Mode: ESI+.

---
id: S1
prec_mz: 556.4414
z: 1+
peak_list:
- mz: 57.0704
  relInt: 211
  annotation: "C4H9+"
- mz: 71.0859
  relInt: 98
  annotation: "C5H11+"
- mz: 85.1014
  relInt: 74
  annotation: "C6H13+"
- mz: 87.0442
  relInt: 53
  annotation: "C4H7O2+"
- mz: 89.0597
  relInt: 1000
  annotation: "C4H9O2+"
- mz: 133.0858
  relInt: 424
  annotation: "C6H13O3+"
- mz: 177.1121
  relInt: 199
  annotation: "C8H17O4+"
- mz: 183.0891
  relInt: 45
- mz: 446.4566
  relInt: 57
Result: [M+NH4]+ of C28H58O9; probably Octaethylene glycol monododecyl ether, CCCCCCCCCCCCOCCOCCOCCOCCOCCOCCOCCOCCO or a near isomer. Likely class: Organooxygen compounds. It comes off at 7.1 min.
Candidates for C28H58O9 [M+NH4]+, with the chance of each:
  74% Octaethylene glycol monododecyl ether, CCCCCCCCCCCCOCCOCCOCCOCCOCCOCCOCCOCCO
  26% not listed

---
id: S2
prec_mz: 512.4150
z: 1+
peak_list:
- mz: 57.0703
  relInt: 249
  annotation: "C4H9+"
- mz: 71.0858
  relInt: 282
  annotation: "C5H11+"
- mz: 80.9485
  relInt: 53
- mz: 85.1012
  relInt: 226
  annotation: "C6H13+"
- mz: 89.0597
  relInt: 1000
  annotation: "C4H9O2+"
- mz: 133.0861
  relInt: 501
  annotation: "C6H13O3+"
- mz: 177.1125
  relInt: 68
  annotation: "C8H17O4+"
- mz: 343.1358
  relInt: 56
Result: Tentatively Dodecylheptaglycol, CCCCCCCCCCCCOCCOCCOCCOCCOCCOCCOCCO or a related isomer (C26H54O8, [M+NH4]+). Likely class: Organooxygen compounds. It comes off at 7.1 min.
Candidates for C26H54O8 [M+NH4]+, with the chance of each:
  52% Dodecylheptaglycol, CCCCCCCCCCCCOCCOCCOCCOCCOCCOCCOCCO
  48% not listed

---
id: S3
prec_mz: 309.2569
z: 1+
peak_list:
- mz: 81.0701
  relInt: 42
  annotation: "C6H9+"
- mz: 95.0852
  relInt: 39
  annotation: "C7H11+"
- mz: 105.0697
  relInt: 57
  annotation: "C8H9+"
- mz: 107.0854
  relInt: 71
  annotation: "C8H11+"
- mz: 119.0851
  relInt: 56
  annotation: "C9H11+"
- mz: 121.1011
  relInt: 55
  annotation: "C9H13+"
- mz: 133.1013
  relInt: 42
  annotation: "C10H13+"
- mz: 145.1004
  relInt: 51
  annotation: "C11H13+"
- mz: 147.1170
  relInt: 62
  annotation: "C11H15+"
- mz: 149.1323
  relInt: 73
  annotation: "C11H17+"
- mz: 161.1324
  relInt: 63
  annotation: "C12H17+"
- mz: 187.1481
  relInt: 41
  annotation: "C14H19+"
- mz: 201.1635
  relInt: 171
  annotation: "C15H21+"
- mz: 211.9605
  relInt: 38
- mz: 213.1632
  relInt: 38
  annotation: "C16H21+ (loss of C7H12)"
- mz: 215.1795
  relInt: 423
  annotation: "C16H23+ (loss of C7H10)"
- mz: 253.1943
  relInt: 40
  annotation: "C19H25+ (loss of C4H8)"
- mz: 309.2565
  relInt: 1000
  annotation: "C23H33+ (precursor)"
Result: Ion formula probably C23H33+. It comes off at 7.1 min.

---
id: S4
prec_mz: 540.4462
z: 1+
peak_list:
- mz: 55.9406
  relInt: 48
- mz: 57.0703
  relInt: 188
  annotation: "C4H9+"
- mz: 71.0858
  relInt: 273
  annotation: "C5H11+"
- mz: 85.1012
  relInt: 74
  annotation: "C6H13+"
- mz: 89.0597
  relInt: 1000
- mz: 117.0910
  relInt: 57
  annotation: "C6H13O2+"
- mz: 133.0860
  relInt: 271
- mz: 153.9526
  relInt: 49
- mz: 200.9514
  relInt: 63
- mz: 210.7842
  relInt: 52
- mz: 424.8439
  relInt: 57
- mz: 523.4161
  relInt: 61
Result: Tentatively CCCCCCCCCCCCCCOCCOCCOCCOCCOCCOCCOCCO or a related isomer (C28H58O8, [M+NH4]+). Likely class: Organooxygen compounds. It comes off at 7.8 min.
Candidates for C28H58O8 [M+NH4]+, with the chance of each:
  60% CCCCCCCCCCCCCCOCCOCCOCCOCCOCCOCCOCCO
  40% not listed

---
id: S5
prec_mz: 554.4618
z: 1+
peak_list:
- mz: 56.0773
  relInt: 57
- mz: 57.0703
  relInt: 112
  annotation: "C4H9+"
- mz: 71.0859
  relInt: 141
  annotation: "C5H11+"
- mz: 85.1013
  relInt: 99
  annotation: "C6H13+"
- mz: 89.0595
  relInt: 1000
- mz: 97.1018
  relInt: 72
  annotation: "C7H13+"
- mz: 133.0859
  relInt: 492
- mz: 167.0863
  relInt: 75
  annotation: "C13H11+"
- mz: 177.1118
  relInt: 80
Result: Tentatively CCCCCCCCCCCCCCCOCCOCCOCCOCCOCCOCCOCCO or a related isomer (C29H60O8, [M+NH4]+). Likely class: Organooxygen compounds. It comes off at 8.2 min.
Candidates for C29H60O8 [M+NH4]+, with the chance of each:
  62% CCCCCCCCCCCCCCCOCCOCCOCCOCCOCCOCCOCCO
  38% not listed

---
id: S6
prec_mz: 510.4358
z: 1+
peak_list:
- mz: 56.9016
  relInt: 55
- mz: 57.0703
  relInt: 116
  annotation: "C4H9+"
- mz: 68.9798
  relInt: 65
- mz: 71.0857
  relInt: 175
  annotation: "C5H11+"
- mz: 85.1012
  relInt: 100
  annotation: "C6H13+"
- mz: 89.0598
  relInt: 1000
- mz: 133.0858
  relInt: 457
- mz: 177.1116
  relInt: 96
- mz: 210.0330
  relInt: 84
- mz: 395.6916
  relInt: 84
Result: Tentatively CCCCCCCCCCCCCCCOCCOCCOCCOCCOCCOCCO or a related isomer (C27H56O7, [M+NH4]+). Likely class: Organooxygen compounds. It comes off at 8.2 min.
Candidates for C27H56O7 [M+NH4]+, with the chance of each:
  64% CCCCCCCCCCCCCCCOCCOCCOCCOCCOCCOCCO
  36% not listed

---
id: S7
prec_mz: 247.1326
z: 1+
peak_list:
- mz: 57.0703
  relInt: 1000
  annotation: "C4H9+"
- mz: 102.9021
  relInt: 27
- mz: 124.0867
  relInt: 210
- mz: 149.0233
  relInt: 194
  annotation: "C8H5O3+ (loss of C7H14)"
Result: Ion formula probably C15H19O3+. It comes off at 8.5 min.

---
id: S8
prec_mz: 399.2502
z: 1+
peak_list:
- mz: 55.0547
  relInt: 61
  annotation: "C4H7+"
- mz: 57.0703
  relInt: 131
  annotation: "C4H9+"
- mz: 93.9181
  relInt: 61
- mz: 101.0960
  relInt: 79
  annotation: "C6H13O+"
- mz: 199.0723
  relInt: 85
  annotation: "C6H16O5P+"
- mz: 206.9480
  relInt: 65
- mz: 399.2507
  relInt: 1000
  annotation: "C18H40O7P+ (precursor)"
Result: [M+H]+ of C18H39O7P; best candidate, uncertain: Tri(butoxyethyl)phosphate, CCCCOCCOP(=O)(OCCOCCCC)OCCOCCCC. It comes off at 8.8 min.
Candidates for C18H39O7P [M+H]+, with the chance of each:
  66% Tri(butoxyethyl)phosphate, CCCCOCCOP(=O)(OCCOCCCC)OCCOCCCC
  7% tris[2-(2-methylpropoxy)ethyl] phosphate, CC(C)COCCOP(=O)(OCCOCC(C)C)OCCOCC(C)C
  27% not listed

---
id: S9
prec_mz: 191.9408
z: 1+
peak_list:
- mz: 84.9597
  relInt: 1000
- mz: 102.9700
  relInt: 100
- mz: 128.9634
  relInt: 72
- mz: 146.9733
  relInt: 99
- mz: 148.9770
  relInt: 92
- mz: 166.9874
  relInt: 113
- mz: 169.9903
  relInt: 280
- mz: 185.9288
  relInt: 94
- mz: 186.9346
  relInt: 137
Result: Likely inorganic or metal-containing ion. It comes off at 12.1 min.

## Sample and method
Organism or sample type: Rattus norvegicus
Instrument: Q Exactive
Method: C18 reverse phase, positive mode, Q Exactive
Extract: 50% MeOH
Setting: site MI
Material: cecum
Study: CMI - SEED - Cecum Metabolomics
Tags: rat, cecum, SEED, CMI
